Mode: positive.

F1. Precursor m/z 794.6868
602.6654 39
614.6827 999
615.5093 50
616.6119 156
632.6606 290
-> Best ion formula, uncertain: C48H92NO7+. This scan alone may not settle the call. Retention 24.4 min.

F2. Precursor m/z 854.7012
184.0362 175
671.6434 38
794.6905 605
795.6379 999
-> Best ion formula, uncertain: C50H97NO7P+. This scan alone may not settle the call. Much of the strong signal is not assigned to this ion. Retention 24.2 min.

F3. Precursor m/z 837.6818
146.9821 100 C2H5NaO4P+
654.6171 999
778.6090 435 C44H86NNaO6P+ (C3H9N lost)
837.6866 92 precursor
-> Likely the lipid SM 42:1;O2 (C47H95N2O6P, [M+Na]+). (p = 0.83). Retention 24.4 min.

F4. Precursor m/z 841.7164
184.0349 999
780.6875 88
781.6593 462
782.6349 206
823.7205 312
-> Best ion formula, uncertain: C49H98N2O6P+. This scan alone may not settle the call. Retention 24.4 min.

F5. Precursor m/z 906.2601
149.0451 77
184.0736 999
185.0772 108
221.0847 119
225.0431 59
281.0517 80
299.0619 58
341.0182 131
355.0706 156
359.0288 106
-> Reads as siloxane background ion. (p = 0.95). Retention 24.2 min.

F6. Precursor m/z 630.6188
252.2692 127 C17H34N+
264.2688 999 C18H34N+
282.2795 202 C18H36NO+
-> Tentatively the lipid Cer 42:2;O2 (C42H81NO3, [M+H-H2O]+). (p = 0.67). Retention 24.5 min.

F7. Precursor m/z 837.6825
146.9820 101 C2H5NaO4P+
654.6168 999
778.6087 466 C44H86NNaO6P+ (C3H9N lost)
837.6835 40 precursor
-> Likely the lipid SM 42:1;O2 (C47H95N2O6P, [M+Na]+). (p = 0.83). Retention 24.1 min.

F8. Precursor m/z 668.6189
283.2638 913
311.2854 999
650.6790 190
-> Best ion formula, uncertain: C41H82NO5+. Retention 23.9 min.

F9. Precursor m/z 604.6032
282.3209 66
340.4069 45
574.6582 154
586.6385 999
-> Reads as inorganic or metal-containing ion. (p = 0.80). Retention 24.5 min.

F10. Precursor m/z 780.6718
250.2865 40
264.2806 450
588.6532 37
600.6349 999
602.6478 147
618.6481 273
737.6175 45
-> Composition C47H90NO7+; not identified further. This scan alone may not settle the call. Retention 24.0 min.

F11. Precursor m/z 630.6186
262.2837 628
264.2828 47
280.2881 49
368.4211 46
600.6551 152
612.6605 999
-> Composition C42H80NO2+; not identified further. This scan alone may not settle the call. Much of the strong signal is not assigned to this ion. Retention 24.7 min.

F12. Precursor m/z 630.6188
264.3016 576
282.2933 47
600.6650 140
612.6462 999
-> Composition C42H80NO2+; not identified further. This scan alone may not settle the call. Much of the strong signal is not assigned to this ion. Retention 24.5 min.

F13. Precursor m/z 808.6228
361.3102 163 C24H41O2+
448.4194 999
790.7055 130
-> Composition C47H87NO7P+; not identified further. Likely class: Glycerophospholipids. This scan alone may not settle the call. (p = 0.97). Retention 24.1 min.

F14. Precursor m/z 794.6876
264.2434 446
602.6115 37
614.6350 999
616.6639 138
632.6399 270
669.6984 70
670.6841 40 C46H88NO+
-> C48H92NO7+; most likely C48H93NO8 as [M+H-H2O]+. No structure assigned. Likely class: Sphingolipids. This scan alone may not settle the call. (p = 0.92). Retention 24.6 min.

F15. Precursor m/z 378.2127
97.0650 472 C6H9O+
99.0438 999 C5H7O2+
111.0814 274 C7H11O+
113.0594 343 C6H9O2+
123.0808 418 C8H11O+
141.9829 241
142.0973 309
232.0407 236
283.0191 227
349.4275 216
-> Best ion formula, uncertain: C17H32NO8+. The call may need more than this one scan. (p = 0.51). Retention 24.1 min.

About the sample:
Sample origin: Homo sapiens
Mass spectrometer: LTQ Velos ETD
Method: LC-MS/MS lipidomics, positive mode
Clinical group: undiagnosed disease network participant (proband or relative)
Material: blood plasma
Data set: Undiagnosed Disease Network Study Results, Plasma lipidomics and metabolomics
